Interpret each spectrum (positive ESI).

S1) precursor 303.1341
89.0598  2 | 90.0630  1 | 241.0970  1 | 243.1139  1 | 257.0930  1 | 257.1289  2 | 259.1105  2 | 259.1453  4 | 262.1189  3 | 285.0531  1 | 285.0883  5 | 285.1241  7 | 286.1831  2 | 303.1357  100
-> Losses from the precursor: H2O to 285.1241, CO2 to 259.1453, CH2O2 to 257.1289, C2H4O2 to 243.1139. Low-mass fragments fit 89.0598 C4H9O2+. Commonly read as 89.0598 (polyethylene glycol unit), though other structures fit. RT 171 s.

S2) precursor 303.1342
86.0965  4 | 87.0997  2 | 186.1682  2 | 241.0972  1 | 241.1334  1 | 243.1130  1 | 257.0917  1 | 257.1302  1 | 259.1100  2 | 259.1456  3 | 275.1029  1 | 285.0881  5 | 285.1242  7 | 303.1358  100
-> Losses from the precursor: H2O to 285.1242, C2H4 to 275.1029, C2H6O to 257.0917, C2H4O2 to 243.1130. Low-mass fragments fit 86.0965 C5H12N+. Commonly read as 86.0965 (leucine or isoleucine immonium), though other structures fit. RT 159 s.

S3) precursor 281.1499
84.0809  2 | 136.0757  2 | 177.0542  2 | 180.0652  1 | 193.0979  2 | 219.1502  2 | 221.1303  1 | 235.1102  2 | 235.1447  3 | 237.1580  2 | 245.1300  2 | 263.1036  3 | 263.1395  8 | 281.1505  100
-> Best ion formula, uncertain: C14H21N2O4+. RT 154 s.
Annotated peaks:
  84.0809 C5H10N+
  136.0757 C8H10NO+
  177.0542 C10H9O3+
  180.0652 C9H10NO3+
  193.0979 C10H13N2O2+ (C4H8O2 lost)
  235.1447 C13H19N2O2+ (CH2O2 lost)
  263.1395 C14H19N2O3+ (H2O lost)
  281.1505 precursor

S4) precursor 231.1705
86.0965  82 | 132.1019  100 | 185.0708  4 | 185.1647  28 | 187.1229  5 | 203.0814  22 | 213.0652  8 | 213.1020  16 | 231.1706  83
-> Likely formula C11H22N2O3 ([M+H]+, ion C11H23N2O3+). RT 172 s.
Candidates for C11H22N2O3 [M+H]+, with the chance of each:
  Valylleucine, CC(C)CC(NC(=O)C(N)C(C)C)C(=O)O (25%)
  ValylIsoleucine, CCC(C)C(NC(=O)C(N)C(C)C)C(=O)O (11%)
  Leucylvaline, CC(C)CC(N)C(=O)NC(C(=O)O)C(C)C (4%)
  not listed (60%)
Annotated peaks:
  86.0965 C5H12N+
  132.1019 C6H14NO2+ (C5H9NO lost)
  185.1647 C10H21N2O+ (CH2O2 lost)
  231.1706 precursor

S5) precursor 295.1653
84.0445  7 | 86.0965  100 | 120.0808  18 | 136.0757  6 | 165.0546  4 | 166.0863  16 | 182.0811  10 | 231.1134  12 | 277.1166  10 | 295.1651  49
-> [M+H]+ of C15H22N2O4; a weak lead is H-Leu-Tyr-OH, CC(C)CC(N)C(=O)NC(Cc1ccc(O)cc1)C(=O)O or something close to it. Likely class: Carboxylic acids and derivatives. RT 177 s.
Candidates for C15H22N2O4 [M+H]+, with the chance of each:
  H-Leu-Tyr-OH, CC(C)CC(N)C(=O)NC(Cc1ccc(O)cc1)C(=O)O (56%)
  Ile-Tyr, CCC(C)C(N)C(=O)NC(Cc1ccc(O)cc1)C(=O)O (11%)
  not listed (33%)
Annotated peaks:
  84.0445 C4H6NO+
  86.0965 C5H12N+
  120.0808 C8H10N+
  136.0757 C8H10NO+
  165.0546 C9H9O3+
  166.0863 C9H12NO2+
  182.0811 C9H12NO3+
  231.1134 C13H15N2O2+ (C2H8O2 lost)
  295.1651 precursor

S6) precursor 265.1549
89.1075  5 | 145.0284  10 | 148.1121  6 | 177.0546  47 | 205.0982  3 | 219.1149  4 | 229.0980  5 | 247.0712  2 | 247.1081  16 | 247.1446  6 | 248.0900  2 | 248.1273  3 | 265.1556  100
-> [M+H]+ of C14H20N2O3, probably Feruloylputrescine, COc1cc(C=CC(=O)NCCCCN)ccc1O. Likely class: Cinnamic acids and derivatives. RT 170 s.
Candidates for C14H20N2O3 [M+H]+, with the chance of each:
  Feruloylputrescine, COc1cc(C=CC(=O)NCCCCN)ccc1O (74%)
  COc1ccc(C=CC(=O)NCCCCN)cc1O (3%)
  not listed (23%)
Annotated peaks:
  89.1075 C4H13N2+ (*NCCCCN)
  145.0284 C9H5O2+
  148.1121 C10H14N+
  177.0546 C10H9O3+ feruloyl acylium
  247.1446 C14H19N2O2+ (H2O lost)
  248.1273 C14H18NO3+ (NH3 lost)
  265.1556 precursor

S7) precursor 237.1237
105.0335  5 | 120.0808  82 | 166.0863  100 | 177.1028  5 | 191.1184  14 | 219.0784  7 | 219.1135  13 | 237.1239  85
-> [M+H]+ of C12H16N2O3; a weak lead is Ala-phe, CC(N)C(=O)NC(Cc1ccccc1)C(=O)O or something close to it. RT 167 s.
Annotated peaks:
  105.0335 C7H5O+
  120.0808 C8H10N+
  166.0863 C9H12NO2+ (C3H5NO lost)
  177.1028 C10H13N2O+ (C2H4O2 lost)
  191.1184 C11H15N2O+ (CH2O2 lost)
  219.1135 C12H15N2O2+ (H2O lost)
  237.1239 precursor

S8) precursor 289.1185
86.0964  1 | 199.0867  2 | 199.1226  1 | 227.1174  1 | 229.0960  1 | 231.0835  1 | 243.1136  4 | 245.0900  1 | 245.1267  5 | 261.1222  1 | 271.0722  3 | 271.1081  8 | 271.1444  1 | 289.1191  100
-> Likely formula C15H16N2O4 ([M+H]+, ion C15H17N2O4+). RT 158 s.
Candidates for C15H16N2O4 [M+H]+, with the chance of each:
  Apaziquone, Cn1c(C=CCO)c(CO)c2c1C(=O)C=C(N1CC1)C2=O (27%)
  CC1=NC(=Cc2[nH]c(C)c(C(=O)O)c2C)C(C)=C1C(=O)O (4%)
  not listed (69%)
Annotated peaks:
  86.0964 C5H12N+
  199.0867 C12H11N2O+ (C3H6O3 lost)
  199.1226 C13H15N2+ (C2H2O4 lost)
  227.1174 C14H15N2O+ (CH2O3 lost)
  243.1136 C14H15N2O2+ (CH2O2 lost)
  271.1081 C15H15N2O3+ (H2O lost)
  289.1191 precursor

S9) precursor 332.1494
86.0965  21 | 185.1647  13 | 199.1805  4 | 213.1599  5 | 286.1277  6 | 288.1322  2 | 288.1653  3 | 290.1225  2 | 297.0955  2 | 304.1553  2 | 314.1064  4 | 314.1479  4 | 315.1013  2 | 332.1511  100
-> Best ion formula, uncertain: C18H22NO5+. This scan alone may not settle the call. RT 154 s.

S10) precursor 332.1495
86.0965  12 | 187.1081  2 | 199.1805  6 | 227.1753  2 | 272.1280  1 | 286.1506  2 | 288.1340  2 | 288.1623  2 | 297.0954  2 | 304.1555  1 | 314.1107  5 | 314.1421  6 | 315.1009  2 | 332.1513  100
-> Losses from the precursor: CO to 304.1555, C2H4O2 to 272.1280. Low-mass fragments fit 86.0965 C5H12N+. Commonly read as 86.0965 (leucine or isoleucine immonium), though other structures fit. RT 160 s.

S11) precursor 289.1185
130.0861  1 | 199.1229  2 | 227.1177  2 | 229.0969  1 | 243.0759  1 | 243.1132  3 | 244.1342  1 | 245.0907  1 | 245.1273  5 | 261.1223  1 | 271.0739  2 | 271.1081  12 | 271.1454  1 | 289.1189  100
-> [M+H]+ of C15H16N2O4; a weak lead is Apaziquone, Cn1c(C=CCO)c(CO)c2c1C(=O)C=C(N1CC1)C2=O or something close to it. RT 169 s.
Candidates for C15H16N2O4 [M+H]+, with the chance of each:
  Apaziquone, Cn1c(C=CCO)c(CO)c2c1C(=O)C=C(N1CC1)C2=O (27%)
  CC1=NC(=Cc2[nH]c(C)c(C(=O)O)c2C)C(C)=C1C(=O)O (4%)
  not listed (69%)
Annotated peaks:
  130.0861 C6H12NO2+
  199.1229 C13H15N2+ (C2H2O4 lost)
  227.1177 C14H15N2O+ (CH2O3 lost)
  229.0969 C13H13N2O2+ (C2H4O2 lost)
  243.0759 C13H11N2O3+ (C2H6O lost)
  243.1132 C14H15N2O2+ (CH2O2 lost)
  261.1223 C14H17N2O3+ (CO lost)
  271.1081 C15H15N2O3+ (H2O lost)
  289.1189 precursor

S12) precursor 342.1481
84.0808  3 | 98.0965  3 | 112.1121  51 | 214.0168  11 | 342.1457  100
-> Tentative formulas, best first: C15H24N3O4S+ (68% of fragment height). The first would be C15H23N3O4S as [M+H]+. Under C15H24N3O4S+: main product ions: 214.0168 C8H8NO4S+, 112.1121 C7H14N+, 98.0965 C6H12N+, 84.0808 C5H10N+. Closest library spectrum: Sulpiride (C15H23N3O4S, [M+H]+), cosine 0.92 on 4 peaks; too weak to name it. RT 172 s.

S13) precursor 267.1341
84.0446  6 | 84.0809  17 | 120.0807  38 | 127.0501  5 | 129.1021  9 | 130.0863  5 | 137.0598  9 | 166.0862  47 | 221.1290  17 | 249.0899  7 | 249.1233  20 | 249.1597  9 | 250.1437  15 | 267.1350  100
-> [M+H]+ of C13H18N2O4; a weak lead is H-Thr-Phe-OH, CC(O)C(N)C(=O)NC(Cc1ccccc1)C(=O)O or something close to it. RT 169 s.
Candidates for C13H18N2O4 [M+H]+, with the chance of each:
  H-Thr-Phe-OH, CC(O)C(N)C(=O)NC(Cc1ccccc1)C(=O)O (26%)
  not listed (74%)
Annotated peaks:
  84.0446 C4H6NO+
  84.0809 C5H10N+
  120.0807 C8H10N+
  127.0501 C5H7N2O2+
  129.1021 C6H13N2O+
  130.0863 C6H12NO2+
  137.0598 C8H9O2+
  166.0862 C9H12NO2+
  221.1290 C12H17N2O2+ (CH2O2 lost)
  249.1233 C13H17N2O3+ (H2O lost)
  267.1350 precursor

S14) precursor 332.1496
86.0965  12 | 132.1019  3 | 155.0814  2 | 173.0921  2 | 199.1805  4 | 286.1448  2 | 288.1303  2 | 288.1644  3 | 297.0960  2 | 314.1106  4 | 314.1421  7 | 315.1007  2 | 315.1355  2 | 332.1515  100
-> Losses from the precursor: CH2O2 to 286.1448. Low-mass fragments fit 173.0921 C7H13N2O3+, 155.0814 C7H11N2O2+, 132.1019 C6H14NO2+, 86.0965 C5H12N+. Commonly read as 86.0965 (leucine or isoleucine immonium), though other structures fit. RT 172 s.

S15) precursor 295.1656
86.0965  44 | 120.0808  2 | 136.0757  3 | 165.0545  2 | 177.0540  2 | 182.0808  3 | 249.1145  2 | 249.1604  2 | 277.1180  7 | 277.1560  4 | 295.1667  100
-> [M+H]+ of C15H22N2O4; a weak lead is H-Leu-Tyr-OH, CC(C)CC(N)C(=O)NC(Cc1ccc(O)cc1)C(=O)O or something close to it. Likely class: Carboxylic acids and derivatives. RT 168 s.
Candidates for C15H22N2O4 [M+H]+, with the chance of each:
  H-Leu-Tyr-OH, CC(C)CC(N)C(=O)NC(Cc1ccc(O)cc1)C(=O)O (52%)
  Ile-Tyr, CCC(C)C(N)C(=O)NC(Cc1ccc(O)cc1)C(=O)O (11%)
  not listed (37%)
Annotated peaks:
  86.0965 C5H12N+
  120.0808 C8H10N+
  136.0757 C8H10NO+
  165.0545 C9H9O3+
  177.0540 C10H9O3+
  182.0808 C9H12NO3+
  249.1604 C14H21N2O2+ (CH2O2 lost)
  295.1667 precursor

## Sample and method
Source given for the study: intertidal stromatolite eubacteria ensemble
Instrument: Q Exactive
Study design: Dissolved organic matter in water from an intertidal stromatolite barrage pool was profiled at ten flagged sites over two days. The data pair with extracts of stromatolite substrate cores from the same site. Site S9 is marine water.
Extract: methanol (100%)
Method: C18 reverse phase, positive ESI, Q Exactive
Material: pool water (dissolved organic matter)
Site: S4
Setting: stromatolite barrage pool
Dataset: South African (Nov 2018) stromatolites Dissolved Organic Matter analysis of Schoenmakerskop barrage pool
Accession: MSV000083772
